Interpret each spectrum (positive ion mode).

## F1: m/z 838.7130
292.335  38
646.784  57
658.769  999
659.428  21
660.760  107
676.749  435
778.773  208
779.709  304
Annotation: The ion is C50H96NO8+. A better scan would help confirm this. Much of the strong signal is not assigned to this ion. RT 64.6 min.

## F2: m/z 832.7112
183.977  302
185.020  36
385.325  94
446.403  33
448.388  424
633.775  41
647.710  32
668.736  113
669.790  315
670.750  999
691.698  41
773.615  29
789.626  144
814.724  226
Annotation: Tentative composition C48H96NO9+. What was isolated is the M+2 isotope of that ion. RT 63.7 min.

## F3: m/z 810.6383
95.085  100 C7H11+
146.982  605
184.073  647 C5H15NO4P+
264.268  250 C18H34N+
337.273  999 C21H37O3+
339.289  149 C21H39O3+
376.394  86 C26H50N+
419.352  400 C27H47O3+
474.370  204 C26H53NO4P+
605.539  166
626.582  97
627.527  347
669.618  100 C45H81O3+
751.565  193 C44H80O7P+ (C3H9N lost)
Annotation: Tentative composition C47H89NO7P+. RT 64.2 min.

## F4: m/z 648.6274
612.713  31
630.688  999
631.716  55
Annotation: The ion is C42H82NO3+. A better scan would help confirm this. Much of the strong signal is not assigned to this ion. RT 64.0 min.

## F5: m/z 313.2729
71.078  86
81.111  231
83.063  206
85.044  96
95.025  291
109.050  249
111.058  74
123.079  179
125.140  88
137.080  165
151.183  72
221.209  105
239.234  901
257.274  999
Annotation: Tentative composition C19H37O3+. A better scan would help confirm this. RT 63.5 min.

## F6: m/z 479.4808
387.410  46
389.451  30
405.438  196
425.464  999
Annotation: Tentative composition C32H63O2+. A better scan would help confirm this. Much of the strong signal is not assigned to this ion. RT 64.0 min.

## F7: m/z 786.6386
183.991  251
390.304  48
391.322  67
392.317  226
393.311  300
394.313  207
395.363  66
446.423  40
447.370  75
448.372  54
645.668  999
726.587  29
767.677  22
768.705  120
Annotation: The ion is C45H89NO7P+. A better scan would help confirm this. RT 63.9 min.

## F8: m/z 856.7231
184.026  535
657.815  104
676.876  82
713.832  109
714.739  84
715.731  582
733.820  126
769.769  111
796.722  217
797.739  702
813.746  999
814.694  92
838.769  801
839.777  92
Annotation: Tentative composition C50H98NO9+. A better scan would help confirm this. Much of the strong signal is not assigned to this ion. RT 64.6 min.

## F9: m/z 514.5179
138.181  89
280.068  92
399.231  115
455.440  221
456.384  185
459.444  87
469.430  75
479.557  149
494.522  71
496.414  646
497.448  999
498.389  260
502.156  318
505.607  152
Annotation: Tentative composition C32H68NO3+. A better scan would help confirm this. Much of the strong signal is not assigned to this ion. RT 64.0 min.

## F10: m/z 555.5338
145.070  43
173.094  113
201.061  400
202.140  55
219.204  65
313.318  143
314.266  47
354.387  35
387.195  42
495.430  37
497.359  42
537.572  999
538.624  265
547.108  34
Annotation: Tentative composition C35H71O4+. A better scan would help confirm this. RT 63.6 min.

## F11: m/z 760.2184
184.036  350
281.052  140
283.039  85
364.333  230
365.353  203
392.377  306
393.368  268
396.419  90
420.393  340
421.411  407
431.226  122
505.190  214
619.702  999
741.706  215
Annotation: Reads as siloxane background ion. A better scan would help confirm this. RT 63.7 min.

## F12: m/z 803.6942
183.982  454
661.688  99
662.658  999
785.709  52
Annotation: A weak lead: PE-Cer 44:0;O2, C46H95N2O6P, [M+H]+. A better scan would help confirm this. RT 64.1 min.

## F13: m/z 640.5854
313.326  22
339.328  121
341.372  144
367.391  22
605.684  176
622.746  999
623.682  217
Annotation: The ion is C39H78NO5+. A better scan would help confirm this. Much of the strong signal is not assigned to this ion. RT 63.6 min.

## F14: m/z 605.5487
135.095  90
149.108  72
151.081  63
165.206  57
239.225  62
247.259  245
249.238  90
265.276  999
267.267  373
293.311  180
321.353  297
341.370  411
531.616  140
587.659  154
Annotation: Tentative composition C39H73O4+. A better scan would help confirm this. RT 63.6 min.

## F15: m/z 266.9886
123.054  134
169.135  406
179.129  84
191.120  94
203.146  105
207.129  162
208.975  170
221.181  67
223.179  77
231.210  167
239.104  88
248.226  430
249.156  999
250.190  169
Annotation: Reads as inorganic or metal-containing ion. A better scan would help confirm this. RT 64.6 min.

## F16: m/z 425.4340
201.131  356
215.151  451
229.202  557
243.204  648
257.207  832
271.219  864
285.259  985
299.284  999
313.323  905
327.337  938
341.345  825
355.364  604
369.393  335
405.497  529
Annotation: Tentative composition C28H57O2+. Much of the strong signal is not assigned to this ion. RT 64.0 min.

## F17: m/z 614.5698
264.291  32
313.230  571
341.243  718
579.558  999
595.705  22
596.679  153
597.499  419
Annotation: A weak lead: Cer 37:0;O4, C37H75NO5, [M+H]+. Much of the strong signal is not assigned to this ion. RT 63.4 min.

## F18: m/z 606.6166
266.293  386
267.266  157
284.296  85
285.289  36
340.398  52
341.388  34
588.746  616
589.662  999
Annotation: The ion is C40H80NO2+. A better scan would help confirm this. Much of the strong signal is not assigned to this ion. RT 64.3 min.

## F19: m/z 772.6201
183.965  999 C2H3NO7P+
378.279  47 C26H36NO+
406.321  50
446.463  29
504.433  56
631.612  90 C39H84O3P+
711.774  24
712.622  175
713.617  102 C43H86O5P+ (CHNO2 lost)
729.502  30
754.780  50
Annotation: Tentative composition C44H87NO7P+. RT 63.8 min.

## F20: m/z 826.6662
183.965  793 C2H3NO7P+
184.839  22
222.038  24
627.658  202
643.779  32
685.601  305
725.571  33
766.637  98
767.647  999
768.496  21
783.545  173
791.494  42
808.861  32
Annotation: Tentative composition C48H93NO7P+. This ion alone may not settle the call. RT 64.2 min.

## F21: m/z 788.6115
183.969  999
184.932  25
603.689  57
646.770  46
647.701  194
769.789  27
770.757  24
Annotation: Tentative composition C44H87NO8P+. A better scan would help confirm this. Much of the strong signal is not assigned to this ion. RT 63.7 min.

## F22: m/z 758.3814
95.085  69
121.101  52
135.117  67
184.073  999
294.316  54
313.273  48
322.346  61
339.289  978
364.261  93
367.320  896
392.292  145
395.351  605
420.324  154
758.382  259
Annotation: By mass alone: 135.117 C10H15+, 121.101 C9H13+, 95.085 C7H11+. RT 64.3 min.

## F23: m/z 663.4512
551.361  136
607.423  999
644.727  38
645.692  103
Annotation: The ion is C42H64O4P+. A better scan would help confirm this. RT 63.9 min.

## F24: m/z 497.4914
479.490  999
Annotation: Tentative composition C32H65O3+. RT 64.0 min.

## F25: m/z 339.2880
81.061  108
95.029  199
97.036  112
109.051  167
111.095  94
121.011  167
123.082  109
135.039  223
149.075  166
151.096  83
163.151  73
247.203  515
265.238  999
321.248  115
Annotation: Tentative composition C21H39O3+. A better scan would help confirm this. RT 63.7 min.

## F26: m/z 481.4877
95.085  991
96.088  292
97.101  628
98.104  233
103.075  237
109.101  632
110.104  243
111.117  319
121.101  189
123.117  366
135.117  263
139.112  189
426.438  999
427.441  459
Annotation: By mass alone: 139.112 C9H15O+, 135.117 C10H15+, 123.117 C9H15+, 121.101 C9H13+, 111.117 C8H15+, 109.101 C8H13+, 103.075 C5H11O2+, 97.101 C7H13+, 95.085 C7H11+. RT 64.1 min.

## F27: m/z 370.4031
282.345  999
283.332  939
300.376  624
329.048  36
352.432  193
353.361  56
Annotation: The ion is C24H52NO+. A better scan would help confirm this. Much of the strong signal is not assigned to this ion. RT 64.1 min.

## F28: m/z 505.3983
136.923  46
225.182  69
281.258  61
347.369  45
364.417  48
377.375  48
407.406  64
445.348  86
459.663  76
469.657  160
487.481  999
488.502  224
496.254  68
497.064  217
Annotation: Tentative composition C30H53N2O4+. A better scan would help confirm this. RT 64.8 min.

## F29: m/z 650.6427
95.085  22
109.101  21
266.284  145 C18H36N+
268.300  230 C18H38N+
284.294  301 C18H38NO+
302.305  72 C18H40NO2+
366.372  26
614.622  64 C42H80NO+ (2 H2O lost)
632.633  999 C42H82NO2+ (H2O lost)
650.642  21 C42H84NO3+ precursor
Annotation: A weak lead: Cer 42:1;O2, C42H83NO3, [M+H]+. RT 64.5 min.

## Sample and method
Species: Homo sapiens
Instrument: LTQ Orbitrap Velos
Material: Calu-3 2B4 cells
Method: lipidomics, positive mode
Time: 7 hours
Treatment: MERS-CoV expressing RFP infection
Study: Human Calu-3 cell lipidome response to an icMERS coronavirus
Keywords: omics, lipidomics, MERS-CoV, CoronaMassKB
